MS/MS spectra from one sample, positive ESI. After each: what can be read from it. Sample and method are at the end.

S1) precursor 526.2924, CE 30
341.3046: 100 C21H41O3+
385.2733: 53 C25H37O3+
88.0397: 45 C3H6NO2+
93.0703: 34 C7H9+
184.0733: 32 C5H15NO4P+
67.0549: 30 C5H7+
95.0859: 30 C7H11+
81.0704: 29 C6H9+
104.1073: 27 C5H14NO+
91.0546: 26 C7H7+
155.0103: 25 C3H8O5P+
79.0547: 24 C6H7+
119.0856: 19 C9H11+
106.0501: 19 C3H8NO3+
107.0858: 17 C8H11+
105.0701: 16 C8H9+
131.0854: 15 C10H11+
342.3083: 15
Call: Ion formula probably C27H45NO7P+. Elutes at 800 s.

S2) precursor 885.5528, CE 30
547.2338: 100 C33H31N4O4+
607.2549: 60 C35H35N4O6+
184.0733: 23 C9H12O4+•
606.2484: 23 C35H34N4O6+•
548.2377: 16
579.2606: 14 C34H35N4O5+
608.2599: 8
86.0971: 5 C5H12N+
857.5618: 4 C54H73N4O5+ loss of CO
104.1077: 4
83.0861: 3
519.2413: 3
473.1941: 3
547.1475: 2
547.3211: 2
547.1678: 2
580.2639: 2
502.3361: 2
Call: [M+H]+ of C55H72N4O6; a weak lead is Pheophytin-b, C=Cc1c(C)c2cc3nc(c4c5[nH]c(cc6nc(cc1[nH]2)C(C=O)=C6CC)c(C)c5C(=O)C4C(=O)OC)C(CCC(=O)OCC=C(C)CCCC(C)CCCC(C)CCCC(C)C)C3C or something close to it. Class: Tetrapyrroles and derivatives. Elutes at 800 s.
Candidates for C55H72N4O6 [M+H]+, with the chance of each: Pheophytin-b, C=Cc1c(C)c2cc3nc(c4c5[nH]c(cc6nc(cc1[nH]2)C(C=O)=C6CC)c(C)c5C(=O)C4C(=O)OC)C(CCC(=O)OCC=C(C)CCCC(C)CCCC(C)CCCC(C)C)C3C, p=0.64; other, p=0.36

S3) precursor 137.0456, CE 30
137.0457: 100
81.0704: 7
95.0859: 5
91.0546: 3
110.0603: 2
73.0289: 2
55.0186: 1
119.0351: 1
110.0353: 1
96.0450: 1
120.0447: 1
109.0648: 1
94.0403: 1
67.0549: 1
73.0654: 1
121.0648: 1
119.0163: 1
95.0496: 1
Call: The ion is C5H5N4O+. Elutes at 801 s.

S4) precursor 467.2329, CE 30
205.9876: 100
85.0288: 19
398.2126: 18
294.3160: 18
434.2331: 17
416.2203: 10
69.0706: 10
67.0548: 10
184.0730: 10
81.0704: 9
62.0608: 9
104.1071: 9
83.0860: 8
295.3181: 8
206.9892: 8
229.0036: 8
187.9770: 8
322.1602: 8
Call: By mass alone: 104.1071 C5H14NO+, 85.0288 C4H5O2+, 83.0860 C6H11+, 81.0704 C6H9+, 69.0706 C5H9+, 67.0548 C5H7+. Formula: undetermined. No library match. Elutes at 802 s.

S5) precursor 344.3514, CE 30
344.3519: 100 C21H46NO2+ precursor
106.0865: 25
211.0450: 18
288.2893: 10 C17H38NO2+ loss of C4H8
213.0608: 8
57.0706: 7 C4H9+
88.0760: 7
229.0567: 6
71.0861: 6 C5H11+
195.0507: 6
284.2950: 6 C18H38NO+ loss of C3H8O
85.1016: 5 C6H13+
156.9982: 4
172.9935: 3
83.0860: 3 C6H11+
73.0288: 2 C3H5O2+
69.0704: 1 C5H9+
298.2745: 1
Call: Ion formula probably C21H46NO2+. Elutes at 802 s.

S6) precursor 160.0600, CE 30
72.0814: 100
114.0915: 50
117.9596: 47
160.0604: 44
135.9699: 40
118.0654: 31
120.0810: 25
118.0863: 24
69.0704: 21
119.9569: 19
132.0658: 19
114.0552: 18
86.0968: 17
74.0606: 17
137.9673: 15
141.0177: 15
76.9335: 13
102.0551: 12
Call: Ion formula probably C6H10NO4+. The spectrum may be mixed. Elutes at 802 s.

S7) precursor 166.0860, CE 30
120.0809: 100 C8H10N+ loss of CH2O2
142.9668: 37
166.0859: 9 C9H12NO2+ precursor
121.0842: 5
131.0491: 4 C9H7O+ loss of H2O + NH3
143.9657: 3
125.9643: 3
140.9750: 2
149.0597: 2
149.0233: 2
103.0546: 2
119.9513: 1
107.0493: 1
102.9485: 1
83.9300: 1
Call: The ion is C9H12NO2+. A better scan would help confirm this. Elutes at 803 s.

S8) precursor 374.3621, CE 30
374.3625: 100 C22H48NO3+ precursor
312.3256: 37 C20H42NO+ loss of C2H6O2
313.3289: 5
356.3516: 3 C22H46NO2+ loss of H2O
88.0761: 3 C4H10NO+
102.0915: 1
150.1124: 1
357.3542: 1
70.0656: 1
Call: Likely 2-[hexadecyl-[2-(2-hydroxyethoxy)ethyl]amino]ethanol, CCCCCCCCCCCCCCCCN(CCO)CCOCCO or a close isomer (C22H47NO3, [M+H]+). Elutes at 803 s.
Candidates for C22H47NO3 [M+H]+, with the chance of each: 2-[hexadecyl-[2-(2-hydroxyethoxy)ethyl]amino]ethanol, CCCCCCCCCCCCCCCCN(CCO)CCOCCO, p=0.72; other, p=0.28

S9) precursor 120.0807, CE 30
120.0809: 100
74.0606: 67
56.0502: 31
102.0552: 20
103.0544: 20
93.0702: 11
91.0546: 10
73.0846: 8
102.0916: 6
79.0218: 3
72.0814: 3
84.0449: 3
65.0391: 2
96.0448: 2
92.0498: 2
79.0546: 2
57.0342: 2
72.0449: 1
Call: The ion is C8H10N+. The spectrum may be mixed. Elutes at 803 s.

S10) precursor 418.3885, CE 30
418.3888: 100 C24H52NO4+ precursor
356.3518: 33 C22H46NO2+ loss of C2H6O2
312.3257: 22 C20H42NO+
357.3550: 5
313.3287: 3
400.3781: 2 C24H50NO3+ loss of H2O
132.1017: 1
88.0761: 1
146.1174: 1
102.0917: 1
70.0657: 1
Call: [M+H]+ of C24H51NO4; a weak lead is CCCCCCCCCCCCCCCCN(CCOCCO)CCOCCO or something close to it. Elutes at 804 s.
Candidates for C24H51NO4 [M+H]+, with the chance of each: CCCCCCCCCCCCCCCCN(CCOCCO)CCOCCO, p=0.66; other, p=0.34

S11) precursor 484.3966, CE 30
484.3971: 100 C26H55NNaO5+ precursor
104.1072: 1 C5H14NO+
53.9341: 1
Call: Likely formula C26H55NO5 ([M+Na]+, ion C26H55NNaO5+). This ion alone may not settle the call. Elutes at 804 s.

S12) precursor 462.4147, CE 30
462.4151: 100 C26H56NO5+ precursor
356.3519: 55 C22H46NO2+
400.3780: 27 C24H50NO3+ loss of C2H6O2
357.3551: 6
401.3821: 4
132.1017: 1
146.1176: 1
250.1770: 1
236.1617: 1
184.0733: 1
312.3265: 1
294.3158: 1
86.0969: 1
89.0600: 1
268.2991: 1
Call: Likely formula C26H55NO5 ([M+H]+, ion C26H56NO5+). Elutes at 804 s.
Candidates for C26H55NO5 [M+H]+, with the chance of each: CCCCCCCCCCCCCCCCN(CCOCCO)CCOCCOCCO (in silico), p=0.22; other, p=0.78

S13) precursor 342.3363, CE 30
342.3363: 100 C21H44NO2+ precursor
102.0916: 77 C5H12NO+
60.0815: 22 C3H10N+
95.0859: 18 C7H11+
81.0704: 14 C6H9+
83.0860: 12 C6H11+
109.1014: 11 C8H13+
57.0706: 10 C4H9+
97.1015: 9 C7H13+
67.0549: 8 C5H7+
135.1168: 8 C10H15+
121.1013: 8 C9H13+
107.0857: 8 C8H11+
69.0704: 8 C5H9+
71.0861: 8 C5H11+
283.2626: 7 C18H35O2+ loss of C3H9N
93.0702: 6 C7H9+
85.1017: 5 C6H13+
Call: Ion formula probably C21H44NO2+. The call may need more than this one scan. Elutes at 805 s.
Candidates for C21H43NO2 [M+H]+, with the chance of each: 2-(hexadecylamino)-3-methylbutanoic acid, CCCCCCCCCCCCCCCCNC(C(=O)O)C(C)C, p=0.42; CCCCCCCCCCCCCCCNC(C(=O)O)C(C)CC, p=0.07; other, p=0.51

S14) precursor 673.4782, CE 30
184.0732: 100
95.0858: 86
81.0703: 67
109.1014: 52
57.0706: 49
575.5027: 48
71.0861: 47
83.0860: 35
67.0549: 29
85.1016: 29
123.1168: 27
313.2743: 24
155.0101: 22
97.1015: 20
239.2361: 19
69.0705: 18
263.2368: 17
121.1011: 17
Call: Losses from the precursor: H3PO4 to 575.5027. By mass alone: 123.1168 C9H15+, 121.1011 C9H13+, 109.1014 C8H13+, 97.1015 C7H13+, 95.0858 C7H11+, 85.1016 C6H13+, 83.0860 C6H11+, 81.0703 C6H9+, 71.0861 C5H11+, 69.0705 C5H9+, 67.0549 C5H7+. Formula: undetermined. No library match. Elutes at 806 s.

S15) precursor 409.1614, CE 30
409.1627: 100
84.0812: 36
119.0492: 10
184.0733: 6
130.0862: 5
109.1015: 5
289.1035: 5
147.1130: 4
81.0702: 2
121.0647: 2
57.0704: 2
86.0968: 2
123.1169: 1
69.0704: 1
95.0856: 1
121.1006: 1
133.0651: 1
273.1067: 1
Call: By mass alone: 147.1130 C6H15N2O2+, 130.0862 C6H12NO2+, 109.1015 C8H13+, 84.0812 C5H10N+. Commonly read as 84.0812 (lysine or pipecolate immonium), though other structures fit. Tentative formulas, best first: C20H21N6O4+ (88% of fragment height). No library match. Elutes at 806 s.

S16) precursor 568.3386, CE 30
184.0733: 100 C5H15NO4P+
86.0969: 7 C5H12N+
185.0767: 4
104.1072: 4
124.9997: 2
109.1014: 2
95.0858: 1
60.0815: 1
313.2731: 1
81.0704: 1
Call: Probably LPC 22:6, C30H50NO7P, as [M+H]+. Elutes at 806 s.

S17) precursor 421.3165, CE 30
376.2592: 100 C21H34N3O3+ loss of C2H7N
377.2620: 15
394.2697: 6
293.1855: 1
358.3585: 1
302.1864: 1
Call: Ion formula probably C23H41N4O3+. Elutes at 806 s.

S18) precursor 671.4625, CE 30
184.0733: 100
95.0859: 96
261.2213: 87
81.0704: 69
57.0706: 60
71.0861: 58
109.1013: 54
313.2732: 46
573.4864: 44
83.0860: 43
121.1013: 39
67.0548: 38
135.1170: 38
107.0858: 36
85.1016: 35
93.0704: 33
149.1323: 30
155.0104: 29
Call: Losses from the precursor: H3PO4 to 573.4864. By mass alone: 149.1323 C11H17+, 135.1170 C10H15+, 121.1013 C9H13+, 109.1013 C8H13+, 107.0858 C8H11+, 95.0859 C7H11+, 93.0704 C7H9+, 85.1016 C6H13+, 83.0860 C6H11+, 81.0704 C6H9+, 71.0861 C5H11+, 67.0548 C5H7+. Formula: undetermined. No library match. Elutes at 807 s.

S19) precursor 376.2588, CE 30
376.2592: 100 C21H34N3O3+ precursor
302.1859: 9 C17H24N3O2+ loss of C4H10O
293.1851: 7
57.0706: 4 C4H9+ (piece *C(C)(C)C)
292.2012: 3 C16H26N3O2+ (piece *Nc1cc(NC(=O)C(C)(C)C)cc(NC(=O)C(C)(C)C)c1)
209.1283: 3 C11H17N2O2+
313.3294: 2
358.2480: 2 C21H32N3O2+ loss of H2O
303.1897: 1
294.1895: 1
123.1169: 1 C9H15+
368.3522: 1
275.1747: 1 C16H23N2O2+ (piece *c1cc(NC(=O)C(C)(C)C)cc(NC(=O)C(C)(C)C)c1)
202.1072: 1
57.0680: 1
Call: Likely CC(C)(C)C(=O)Nc1cc(NC(=O)C(C)(C)C)cc(NC(=O)C(C)(C)C)c1 (C21H33N3O3, [M+H]+). Elutes at 807 s.
Candidates for C21H33N3O3 [M+H]+, with the chance of each: CC(C)(C)C(=O)Nc1cc(NC(=O)C(C)(C)C)cc(NC(=O)C(C)(C)C)c1, p=0.75; other, p=0.25

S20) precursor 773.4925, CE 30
398.2409: 100
399.2438: 11
184.0731: 9 C10H11NNaO+
Call: Likely CC(C)(C)C(=O)Nc1cc(NC(=O)C(C)(C)C)cc(NC(=O)C(C)(C)C)c1 (C21H33N3O3, [2M+Na]+). This ion alone may not settle the call. Elutes at 808 s.

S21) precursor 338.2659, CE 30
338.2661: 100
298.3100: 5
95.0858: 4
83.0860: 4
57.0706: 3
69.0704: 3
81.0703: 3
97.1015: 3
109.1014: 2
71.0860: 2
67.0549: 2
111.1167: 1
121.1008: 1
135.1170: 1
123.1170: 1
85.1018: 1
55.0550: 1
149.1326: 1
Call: By mass alone: 135.1170 C10H15+, 123.1170 C9H15+, 121.1008 C9H13+, 111.1167 C8H15+, 109.1014 C8H13+, 97.1015 C7H13+, 95.0858 C7H11+, 85.1018 C6H13+, 83.0860 C6H11+, 81.0703 C6H9+, 71.0860 C5H11+, 69.0704 C5H9+, 67.0549 C5H7+. Formula: undetermined. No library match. Elutes at 808 s.

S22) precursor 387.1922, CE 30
331.1300: 100 C17H19N2O5+ loss of C4H8
175.0153: 50
275.0675: 21 C13H11N2O5+
83.0496: 17 C5H7O+
231.0777: 14
101.0599: 10 C5H9O2+
332.1332: 8
71.0497: 7 C4H7O+
57.0706: 6 C4H9+
227.0464: 4
387.1930: 2 C21H27N2O5+ precursor
193.0260: 2
181.0257: 2
216.0417: 2
176.0187: 1
276.0701: 1
Call: Ion formula probably C21H27N2O5+. Elutes at 808 s.

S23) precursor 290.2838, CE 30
290.2845: 100 C20H36N+ precursor
80.0500: 50 C5H6N+
57.0706: 5 C4H9+
228.2325: 4
71.0863: 4 C5H11+
106.0865: 4
81.0704: 3 C6H9+
85.1014: 2 C6H13+
109.0650: 2
107.0855: 2
135.0805: 1
93.0702: 1
122.9249: 1
69.0707: 1
95.0863: 1
Call: [M]+ of C20H36N; a weak lead is 1-pentadecylpyridin-1-ium, CCCCCCCCCCCCCCC[n+]1ccccc1 or something close to it. Elutes at 809 s.
Candidates for C20H36N [M]+, with the chance of each: 1-pentadecylpyridin-1-ium, CCCCCCCCCCCCCCC[n+]1ccccc1, p=0.55; other, p=0.45

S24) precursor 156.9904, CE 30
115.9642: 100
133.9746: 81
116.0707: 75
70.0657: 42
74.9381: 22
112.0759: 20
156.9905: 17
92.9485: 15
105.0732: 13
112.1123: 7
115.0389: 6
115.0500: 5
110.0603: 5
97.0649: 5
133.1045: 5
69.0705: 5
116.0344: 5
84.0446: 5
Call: Reads as inorganic or metal-containing ion. A better scan would help confirm this. Elutes at 809 s.

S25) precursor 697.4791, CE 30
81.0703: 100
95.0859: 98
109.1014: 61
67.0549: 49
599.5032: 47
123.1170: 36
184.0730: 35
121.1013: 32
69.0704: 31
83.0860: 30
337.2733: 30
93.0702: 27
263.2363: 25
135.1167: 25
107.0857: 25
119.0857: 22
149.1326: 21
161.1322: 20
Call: Losses from the precursor: H3PO4 to 599.5032. By mass alone: 161.1322 C12H17+, 149.1326 C11H17+, 135.1167 C10H15+, 123.1170 C9H15+, 121.1013 C9H13+, 119.0857 C9H11+, 109.1014 C8H13+, 107.0857 C8H11+, 95.0859 C7H11+, 93.0702 C7H9+, 83.0860 C6H11+, 81.0703 C6H9+, 69.0704 C5H9+, 67.0549 C5H7+. Formula: undetermined. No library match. Elutes at 809 s.

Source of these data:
Sample origin: Mus musculus
Mass spectrometer: Thermo Q Exactive Orbitrap
This injection: method: positive mode; time: day 21 after surgery; treatment: unilateral ischemia-reperfusion (UIR); material: kidney; strain: C57BL/6; surgery: UIR
Study: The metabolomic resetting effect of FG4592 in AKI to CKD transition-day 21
